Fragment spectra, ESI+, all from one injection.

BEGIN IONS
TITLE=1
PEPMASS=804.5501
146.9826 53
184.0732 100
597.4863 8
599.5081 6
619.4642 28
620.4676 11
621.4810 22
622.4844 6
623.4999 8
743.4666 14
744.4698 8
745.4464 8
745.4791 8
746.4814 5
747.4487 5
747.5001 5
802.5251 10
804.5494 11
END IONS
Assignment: Likely the lipid PC 38:7 (C46H78NO8P, [M+H]+). RT = 583 s.
Peak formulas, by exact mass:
  m/z 804.5494 precursor
  m/z 747.5001 C43H72O8P+
  m/z 746.4814 C42H69NO8P+
  m/z 745.4791 C43H70O8P+
  m/z 619.4642 C40H61NO4+•
  m/z 184.0732 C5H15NO4P+

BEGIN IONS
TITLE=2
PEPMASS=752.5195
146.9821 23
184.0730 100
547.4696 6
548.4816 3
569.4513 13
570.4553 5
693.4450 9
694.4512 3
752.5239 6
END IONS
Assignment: Tentatively the lipid PC 34:5 (C42H74NO8P, [M+H]+). RT = 583 s.
Peak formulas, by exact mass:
  m/z 752.5239 precursor
  m/z 693.4450 C39H66O8P+
  m/z 547.4696 C35H63O4+
  m/z 184.0730 C5H15NO4P+

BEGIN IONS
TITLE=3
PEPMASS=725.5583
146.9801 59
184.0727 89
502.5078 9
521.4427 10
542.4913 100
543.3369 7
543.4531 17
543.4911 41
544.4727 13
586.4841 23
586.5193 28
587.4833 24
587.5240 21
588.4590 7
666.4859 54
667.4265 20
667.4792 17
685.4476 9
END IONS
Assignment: Tentatively the lipid SM 36:4;O2 (C41H77N2O6P, [M+H]+). RT = 569 s.
Peak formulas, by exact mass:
  m/z 667.4792 C37H68N2O6P+
  m/z 666.4859 C38H69NO6P+
  m/z 586.5193 C38H68NO3+
  m/z 544.4727 C35H62NO3+
  m/z 542.4913 C36H64NO2+
  m/z 521.4427 C28H62N2O4P+
  m/z 184.0727 C5H15NO4P+

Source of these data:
Source given for the study: animalia
MS platform: maXis
Preparation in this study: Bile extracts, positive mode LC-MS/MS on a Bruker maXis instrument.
Material: bile
Method: positive mode LC-MS/MS, maXis
Title: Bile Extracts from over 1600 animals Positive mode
